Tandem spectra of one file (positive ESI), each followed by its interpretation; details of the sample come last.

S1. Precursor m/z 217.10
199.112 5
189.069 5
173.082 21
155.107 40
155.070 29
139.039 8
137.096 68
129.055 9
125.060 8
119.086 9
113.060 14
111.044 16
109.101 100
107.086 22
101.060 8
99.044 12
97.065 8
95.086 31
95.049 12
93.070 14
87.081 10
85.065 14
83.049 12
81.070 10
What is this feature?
Low-mass fragments fit 155.107 C9H15O2+, 137.096 C9H13O+, 125.060 C7H9O2+, 113.060 C6H9O2+, 111.044 C6H7O2+, 109.101 C8H13+, 107.086 C8H11+, 101.060 C5H9O2+, 99.044 C5H7O2+, 97.065 C6H9O+, 95.086 C7H11+, 95.049 C6H7O+, 93.070 C7H9+, 87.081 C5H11O+, 85.065 C5H9O+, 83.049 C5H7O+, 81.070 C6H9+. Observed at 1.5 min.

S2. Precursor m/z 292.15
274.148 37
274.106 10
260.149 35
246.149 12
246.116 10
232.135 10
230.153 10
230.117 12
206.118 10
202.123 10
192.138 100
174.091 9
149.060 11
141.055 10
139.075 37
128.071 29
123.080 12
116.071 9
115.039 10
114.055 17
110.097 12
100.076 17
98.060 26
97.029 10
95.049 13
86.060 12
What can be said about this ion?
Low-mass fragments fit 128.071 C6H10NO2+, 116.071 C5H10NO2+, 115.039 C5H7O3+, 114.055 C5H8NO2+, 110.097 C7H12N+, 100.076 C5H10NO+, 98.060 C5H8NO+, 97.029 C5H5O2+, 95.049 C6H7O+, 86.060 C4H8NO+. Observed at 1.5 min.

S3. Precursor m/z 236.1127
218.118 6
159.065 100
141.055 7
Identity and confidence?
Low-mass fragments fit 159.065 C7H11O4+. Observed at 1.5 min.

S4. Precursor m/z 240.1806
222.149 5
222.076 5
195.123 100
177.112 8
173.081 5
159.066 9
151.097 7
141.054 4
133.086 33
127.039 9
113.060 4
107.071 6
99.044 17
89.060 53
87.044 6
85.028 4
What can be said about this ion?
Low-mass fragments fit 151.097 C6H15O4+, 107.071 C4H11O3+. Observed at 1.5 min.

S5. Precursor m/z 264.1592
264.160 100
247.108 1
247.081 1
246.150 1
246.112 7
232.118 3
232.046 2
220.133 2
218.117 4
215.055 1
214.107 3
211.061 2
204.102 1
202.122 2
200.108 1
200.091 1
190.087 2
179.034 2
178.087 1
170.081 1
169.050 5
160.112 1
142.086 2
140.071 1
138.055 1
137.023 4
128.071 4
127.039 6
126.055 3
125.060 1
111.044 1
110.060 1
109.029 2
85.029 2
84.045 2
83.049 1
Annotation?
Low-mass fragments fit 170.081 C8H12NO3+, 160.112 C11H14N+, 142.086 C7H12NO2+, 140.071 C7H10NO2+, 138.055 C7H8NO2+, 128.071 C6H10NO2+, 127.039 C6H7O3+, 126.055 C6H8NO2+, 125.060 C7H9O2+, 111.044 C6H7O2+, 110.060 C6H8NO+, 109.029 C6H5O2+, 85.029 C4H5O2+, 84.045 C4H6NO+, 83.049 C5H7O+. Commonly read as 84.045 (glutamate or glutamine fragment), though other structures fit. Observed at 1.5 min.

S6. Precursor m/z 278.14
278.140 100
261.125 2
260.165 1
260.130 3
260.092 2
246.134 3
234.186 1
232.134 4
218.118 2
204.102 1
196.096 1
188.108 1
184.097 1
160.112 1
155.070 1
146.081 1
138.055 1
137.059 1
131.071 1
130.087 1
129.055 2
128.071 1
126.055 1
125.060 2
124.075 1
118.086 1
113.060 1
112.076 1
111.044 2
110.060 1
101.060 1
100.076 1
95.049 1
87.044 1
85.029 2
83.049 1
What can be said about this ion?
Low-mass fragments fit 160.112 C11H14N+, 155.070 C8H11O3+, 146.081 C6H12NO3+, 138.055 C7H8NO2+, 131.071 C6H11O3+, 130.087 C6H12NO2+, 129.055 C6H9O3+, 128.071 C6H10NO2+, 126.055 C6H8NO2+, 125.060 C7H9O2+, 124.075 C7H10NO+, 118.086 C5H12NO2+, 113.060 C6H9O2+, 112.076 C6H10NO+, 111.044 C6H7O2+, 110.060 C6H8NO+, 101.060 C5H9O2+, 100.076 C5H10NO+, 95.049 C6H7O+, 87.044 C4H7O2+, 85.029 C4H5O2+, 83.049 C5H7O+. Observed at 1.5 min.

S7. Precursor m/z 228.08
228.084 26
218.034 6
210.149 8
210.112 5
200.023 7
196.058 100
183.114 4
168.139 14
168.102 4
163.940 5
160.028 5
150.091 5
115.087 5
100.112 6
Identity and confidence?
Low-mass fragments fit 150.091 C9H12NO+, 100.112 C6H14N+. Observed at 1.5 min.

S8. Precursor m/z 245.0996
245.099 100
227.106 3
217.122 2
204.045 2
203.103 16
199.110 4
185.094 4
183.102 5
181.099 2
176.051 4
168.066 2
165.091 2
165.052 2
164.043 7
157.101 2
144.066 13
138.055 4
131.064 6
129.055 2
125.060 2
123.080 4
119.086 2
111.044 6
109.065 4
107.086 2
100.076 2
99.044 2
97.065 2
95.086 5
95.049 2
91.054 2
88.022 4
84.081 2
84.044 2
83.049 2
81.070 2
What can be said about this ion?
Low-mass fragments fit 168.066 C8H10NO3+, 157.101 C12H13+, 138.055 C7H8NO2+, 119.086 C9H11+, 109.065 C7H9O+, 107.086 C8H11+, 100.076 C5H10NO+, 95.086 C7H11+, 95.049 C6H7O+, 91.054 C7H7+, 84.081 C5H10N+, 84.044 C4H6NO+, 83.049 C5H7O+, 81.070 C6H9+. Observed at 1.5 min.

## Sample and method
Source given for the study: environmental samples
Mass spectrometer: Q Exactive
Sample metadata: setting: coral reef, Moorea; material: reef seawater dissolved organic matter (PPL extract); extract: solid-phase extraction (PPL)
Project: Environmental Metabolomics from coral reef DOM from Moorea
